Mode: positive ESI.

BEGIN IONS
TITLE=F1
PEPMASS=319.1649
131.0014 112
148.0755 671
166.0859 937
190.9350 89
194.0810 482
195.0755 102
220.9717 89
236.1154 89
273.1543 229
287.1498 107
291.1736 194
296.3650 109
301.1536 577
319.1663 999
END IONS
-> Ion C17H23N2O4+, likely [M+H]+ of C17H22N2O4; structure open. (p = 0.80). It comes off at 220 s.
Candidates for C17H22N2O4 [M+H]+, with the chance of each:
  0.10 CCc1c(Cc2[nH]c(C(=O)O)c(C)c2CC)[nH]c(C(=O)O)c1C
  0.90 other
Peak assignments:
  148.0755 C9H10NO+
  166.0859 C9H12NO2+
  194.0810 C10H12NO3+
  195.0755 C9H11N2O3+
  301.1536 C17H21N2O3+ (H2O lost)
  319.1663 precursor

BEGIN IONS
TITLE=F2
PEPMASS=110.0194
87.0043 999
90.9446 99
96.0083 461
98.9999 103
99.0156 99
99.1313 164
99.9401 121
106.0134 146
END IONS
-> Likely magnesium adduct ion: MgC2H7O2Na+. This scan alone may not settle the call. (p = 0.80). It comes off at 233 s.

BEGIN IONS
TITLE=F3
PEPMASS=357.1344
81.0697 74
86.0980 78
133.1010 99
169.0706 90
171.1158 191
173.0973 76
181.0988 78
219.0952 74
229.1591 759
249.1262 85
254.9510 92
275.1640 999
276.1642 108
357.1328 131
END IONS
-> By mass alone: 86.0980 C5H12N+. No formula scored well. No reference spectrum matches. It comes off at 230 s.

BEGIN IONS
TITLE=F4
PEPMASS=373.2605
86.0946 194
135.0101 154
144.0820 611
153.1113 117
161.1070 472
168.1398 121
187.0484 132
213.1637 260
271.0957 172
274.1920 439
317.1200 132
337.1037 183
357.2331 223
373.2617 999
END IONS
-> By mass alone: 168.1398 C10H18NO+. Tentative formulas, best first: C21H33N4O2+ (59% of fragment height); C18H37N4O2S+ (69% of fragment height). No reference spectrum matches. It comes off at 223 s.

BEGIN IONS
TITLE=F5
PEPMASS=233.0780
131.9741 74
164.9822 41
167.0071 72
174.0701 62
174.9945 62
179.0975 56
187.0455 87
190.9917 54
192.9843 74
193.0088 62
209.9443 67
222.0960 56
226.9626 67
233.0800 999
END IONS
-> Ion formula probably C11H14NaO4+. This ion alone may not settle the call. It comes off at 213 s.

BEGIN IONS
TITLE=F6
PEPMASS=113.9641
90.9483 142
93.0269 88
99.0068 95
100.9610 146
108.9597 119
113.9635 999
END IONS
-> Likely iron adduct ion: FeC2H4NO+. This scan alone may not settle the call. (p = 0.92). It comes off at 236 s.

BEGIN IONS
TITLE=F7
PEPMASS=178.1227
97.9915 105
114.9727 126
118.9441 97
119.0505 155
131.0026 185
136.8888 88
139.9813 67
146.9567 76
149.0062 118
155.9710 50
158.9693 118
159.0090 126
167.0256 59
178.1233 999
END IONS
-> Ion formula probably C11H16NO+. This scan alone may not settle the call. It comes off at 222 s.

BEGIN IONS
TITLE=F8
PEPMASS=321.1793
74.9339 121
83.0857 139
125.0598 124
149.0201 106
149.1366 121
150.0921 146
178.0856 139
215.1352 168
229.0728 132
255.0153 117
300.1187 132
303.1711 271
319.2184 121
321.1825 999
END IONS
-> Ion formula probably C17H25N2O4+. This scan alone may not settle the call. It comes off at 233 s.

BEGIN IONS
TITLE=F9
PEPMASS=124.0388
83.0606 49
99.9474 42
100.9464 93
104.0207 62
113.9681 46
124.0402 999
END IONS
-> Ion formula probably C6H6NO2+. This scan alone may not settle the call. It comes off at 223 s.

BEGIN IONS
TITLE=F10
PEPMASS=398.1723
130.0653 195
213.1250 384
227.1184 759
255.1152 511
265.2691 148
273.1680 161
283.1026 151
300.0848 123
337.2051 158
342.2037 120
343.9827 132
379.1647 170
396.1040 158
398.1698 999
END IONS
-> Ion formula probably C21H24N3O5+. This scan alone may not settle the call. (p = 0.68). It comes off at 215 s.
Peak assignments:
  130.0653 C9H8N+
  227.1184 C14H15N2O+
  300.0848 C16H14NO5+ (C5H10N2 lost)
  398.1698 precursor

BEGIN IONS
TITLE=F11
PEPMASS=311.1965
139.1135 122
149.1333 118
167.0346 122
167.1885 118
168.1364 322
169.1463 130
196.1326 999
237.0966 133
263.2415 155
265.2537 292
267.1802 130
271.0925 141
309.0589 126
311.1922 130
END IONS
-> Ion C16H27N2O4+, likely [M+H]+ of C16H26N2O4; structure open. This scan alone may not settle the call. (p = 0.73). It comes off at 220 s.
Peak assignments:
  149.1333 C11H17+
  167.0346 C8H7O4+
  168.1364 C10H18NO+
  196.1326 C11H18NO2+

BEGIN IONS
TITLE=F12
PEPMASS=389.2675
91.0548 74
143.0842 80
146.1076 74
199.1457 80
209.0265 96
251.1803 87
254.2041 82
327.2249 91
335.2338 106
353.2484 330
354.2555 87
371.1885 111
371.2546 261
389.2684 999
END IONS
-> Ion formula probably C24H37O4+. It comes off at 234 s.

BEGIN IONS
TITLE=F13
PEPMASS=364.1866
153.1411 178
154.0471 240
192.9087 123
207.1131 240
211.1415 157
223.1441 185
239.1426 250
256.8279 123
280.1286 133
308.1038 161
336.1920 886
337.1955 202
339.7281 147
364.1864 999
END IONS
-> Ion formula probably C18H26N3O5+. This scan alone may not settle the call. (p = 0.89). It comes off at 216 s.
Peak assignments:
  207.1131 C11H15N2O2+
  223.1441 C12H19N2O2+
  239.1426 C17H19O+
  280.1286 C13H18N3O4+ (C5H8O lost)
  336.1920 C17H26N3O4+ (CO lost)
  364.1864 precursor

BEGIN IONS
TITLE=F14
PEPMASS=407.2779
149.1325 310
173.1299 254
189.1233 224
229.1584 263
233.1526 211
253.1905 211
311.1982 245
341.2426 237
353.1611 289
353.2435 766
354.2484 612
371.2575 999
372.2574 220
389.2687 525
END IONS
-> Composition C24H39O5+; not identified further. Some main peaks are unassigned, so the spectrum may be mixed. It comes off at 226 s.

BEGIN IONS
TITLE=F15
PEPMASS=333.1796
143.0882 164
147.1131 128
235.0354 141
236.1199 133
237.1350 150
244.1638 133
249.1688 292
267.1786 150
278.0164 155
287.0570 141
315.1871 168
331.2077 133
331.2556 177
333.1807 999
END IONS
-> Ion formula probably C16H26N2NaO4+. This scan alone may not settle the call. It comes off at 220 s.

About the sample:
Organism or sample type: Mus musculus
Instrument: maXis
Study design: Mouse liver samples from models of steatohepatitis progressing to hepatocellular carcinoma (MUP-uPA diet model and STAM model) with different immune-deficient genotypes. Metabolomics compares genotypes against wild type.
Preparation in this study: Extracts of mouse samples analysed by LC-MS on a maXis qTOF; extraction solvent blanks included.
Run details: genotype: wild type; model: MUP-uPA
Title: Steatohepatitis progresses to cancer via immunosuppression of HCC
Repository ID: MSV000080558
